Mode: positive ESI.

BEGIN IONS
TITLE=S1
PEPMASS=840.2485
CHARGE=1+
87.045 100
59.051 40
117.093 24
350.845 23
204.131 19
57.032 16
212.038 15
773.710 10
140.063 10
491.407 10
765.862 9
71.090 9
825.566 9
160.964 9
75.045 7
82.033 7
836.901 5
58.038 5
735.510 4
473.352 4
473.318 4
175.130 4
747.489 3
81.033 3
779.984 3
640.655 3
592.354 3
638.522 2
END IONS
Fragments with one fitting formula: 87.045 C4H7O2+, 75.045 C3H7O2+. Retention time: 348 s.

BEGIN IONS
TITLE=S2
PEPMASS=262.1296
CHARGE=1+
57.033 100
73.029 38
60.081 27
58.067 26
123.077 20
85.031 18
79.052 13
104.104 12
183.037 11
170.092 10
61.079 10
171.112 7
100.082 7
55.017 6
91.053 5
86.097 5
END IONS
Fragments with one fitting formula: 73.029 C3H5O2+, 60.081 C3H10N+, 57.033 C3H5O+, 55.017 C3H3O+. Retention time: 315 s.

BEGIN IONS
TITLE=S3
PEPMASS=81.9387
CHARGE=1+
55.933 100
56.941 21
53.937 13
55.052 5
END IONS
Reads as inorganic or metal-containing ion. Confidence 0.80. Retention time: 369 s.

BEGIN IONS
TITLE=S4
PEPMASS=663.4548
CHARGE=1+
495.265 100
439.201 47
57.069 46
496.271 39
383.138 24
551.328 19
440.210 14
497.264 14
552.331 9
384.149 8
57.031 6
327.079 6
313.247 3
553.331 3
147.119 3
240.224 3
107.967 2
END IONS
Assigned ions: 495.265 C30H40O4P+, 439.201 C26H32O4P+, 57.069 C4H9+. [M+H]+ of C42H63O4P, probably Tris(2,4-di-tert-butylphenyl)phosphate, CC(C)(C)c1ccc(OP(=O)(Oc2ccc(C(C)(C)C)cc2C(C)(C)C)Oc2ccc(C(C)(C)C)cc2C(C)(C)C)c(C(C)(C)C)c1. Class: Organic phosphoric acids and derivatives. Confidence 0.81. Retention time: 317 s.
Ranked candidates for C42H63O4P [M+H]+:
Tris(2,4-di-tert-butylphenyl)phosphate, CC(C)(C)c1ccc(OP(=O)(Oc2ccc(C(C)(C)C)cc2C(C)(C)C)Oc2ccc(C(C)(C)C)cc2C(C)(C)C)c(C(C)(C)C)c1, p=81%
other, p=19%

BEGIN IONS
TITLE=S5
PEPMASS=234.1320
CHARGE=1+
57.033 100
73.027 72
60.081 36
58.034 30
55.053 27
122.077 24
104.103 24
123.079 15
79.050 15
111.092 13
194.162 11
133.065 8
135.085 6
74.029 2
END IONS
Tentative formulas, best first: C10H20NO5+ 0.58. The first would be C10H19NO5 as [M+H]+. If C10H20NO5+: fragment formulas: 133.065 C9H9O+, 73.027 C3H5O2+, 60.081 C3H10N+, 57.033 C3H5O+, 55.053 C4H7+. Retention time: 349 s.

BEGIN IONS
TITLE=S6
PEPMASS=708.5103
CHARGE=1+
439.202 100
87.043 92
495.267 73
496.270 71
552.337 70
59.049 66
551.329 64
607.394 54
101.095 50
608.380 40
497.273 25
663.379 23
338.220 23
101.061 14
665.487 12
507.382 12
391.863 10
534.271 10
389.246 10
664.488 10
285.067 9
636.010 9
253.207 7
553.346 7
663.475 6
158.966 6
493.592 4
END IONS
Fragments with one fitting formula: 101.061 C5H9O2+, 87.043 C4H7O2+, 59.049 C3H7O+. Retention time: 319 s.

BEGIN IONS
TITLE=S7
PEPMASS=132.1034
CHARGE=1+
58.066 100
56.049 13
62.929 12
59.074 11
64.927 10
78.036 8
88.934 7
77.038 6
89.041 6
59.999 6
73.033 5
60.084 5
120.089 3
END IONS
Fragments with one fitting formula: 58.066 C3H8N+. Retention time: 314 s.

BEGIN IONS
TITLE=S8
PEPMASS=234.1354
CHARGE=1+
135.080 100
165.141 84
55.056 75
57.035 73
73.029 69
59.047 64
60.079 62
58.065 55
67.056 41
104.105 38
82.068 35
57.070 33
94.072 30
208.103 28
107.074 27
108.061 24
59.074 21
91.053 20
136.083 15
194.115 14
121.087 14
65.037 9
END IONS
Fragments with one fitting formula: 73.029 C3H5O2+, 60.079 C3H10N+, 58.065 C3H8N+, 57.070 C4H9+, 55.056 C4H7+. Retention time: 328 s.

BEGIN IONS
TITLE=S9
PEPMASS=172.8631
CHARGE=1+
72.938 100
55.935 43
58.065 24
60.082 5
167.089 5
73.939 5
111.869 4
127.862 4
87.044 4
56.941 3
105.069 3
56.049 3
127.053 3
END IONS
Reads as inorganic or metal-containing ion. Confidence 0.80. Retention time: 368 s.

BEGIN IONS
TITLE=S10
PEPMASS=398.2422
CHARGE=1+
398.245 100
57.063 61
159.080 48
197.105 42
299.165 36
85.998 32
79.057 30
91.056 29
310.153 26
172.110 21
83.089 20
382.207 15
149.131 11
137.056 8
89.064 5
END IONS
Tentative composition C23H32N3O3+. A better scan would help confirm this. Confidence 0.78. Retention time: 338 s.

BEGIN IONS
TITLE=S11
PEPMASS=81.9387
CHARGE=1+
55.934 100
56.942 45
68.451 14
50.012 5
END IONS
Reads as inorganic or metal-containing ion. Confidence 0.80. Retention time: 417 s.

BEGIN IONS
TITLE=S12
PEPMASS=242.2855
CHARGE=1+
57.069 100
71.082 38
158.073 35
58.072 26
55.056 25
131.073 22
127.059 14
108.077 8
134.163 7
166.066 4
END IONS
Ion formula C16H36N+; adduct and structure open. A better scan would help confirm this. Much of the strong signal is not assigned to this ion. Retention time: 358 s.

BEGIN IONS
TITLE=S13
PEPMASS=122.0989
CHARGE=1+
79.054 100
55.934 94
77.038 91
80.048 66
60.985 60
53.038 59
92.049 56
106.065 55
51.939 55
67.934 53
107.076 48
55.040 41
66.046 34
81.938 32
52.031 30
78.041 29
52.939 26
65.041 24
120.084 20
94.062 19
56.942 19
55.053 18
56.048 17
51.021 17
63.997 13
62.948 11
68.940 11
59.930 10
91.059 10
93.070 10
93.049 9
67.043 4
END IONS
Unassigned. Retention time: 399 s.

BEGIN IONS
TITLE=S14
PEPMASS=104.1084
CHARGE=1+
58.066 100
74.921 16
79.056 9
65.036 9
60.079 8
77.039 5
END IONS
Neutral losses: C2H6O to 58.066. Fragments with one fitting formula: 58.066 C3H8N+. Retention time: 337 s.

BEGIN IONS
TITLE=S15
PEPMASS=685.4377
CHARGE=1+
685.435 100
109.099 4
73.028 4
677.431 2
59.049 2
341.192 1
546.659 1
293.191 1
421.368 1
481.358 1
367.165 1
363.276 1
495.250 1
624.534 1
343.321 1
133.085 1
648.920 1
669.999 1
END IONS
Ion formula C42H63NaO4P+; adduct and structure open. Another ion of the same compound would help confirm this. Retention time: 317 s.

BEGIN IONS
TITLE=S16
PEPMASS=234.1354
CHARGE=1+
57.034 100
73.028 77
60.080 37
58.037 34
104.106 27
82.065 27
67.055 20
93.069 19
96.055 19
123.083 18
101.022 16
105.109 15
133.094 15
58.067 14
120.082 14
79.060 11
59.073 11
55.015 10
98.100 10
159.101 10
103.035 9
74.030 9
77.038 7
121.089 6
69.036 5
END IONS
Fragments with one fitting formula: 104.106 C5H14NO+, 73.028 C3H5O2+, 67.055 C5H7+, 60.080 C3H10N+, 57.034 C3H5O+. Retention time: 304 s.

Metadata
Organism listed for the study: Marine sponges, algae and tunicates
Study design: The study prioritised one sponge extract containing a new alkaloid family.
Method: UPLC-QTOF MS/MS, Agilent 6545
Material: marine sponge n-BuOH extract
Extract: n-BuOH partition of EtOH extract
Study: Marine Specimens Lab
Accession: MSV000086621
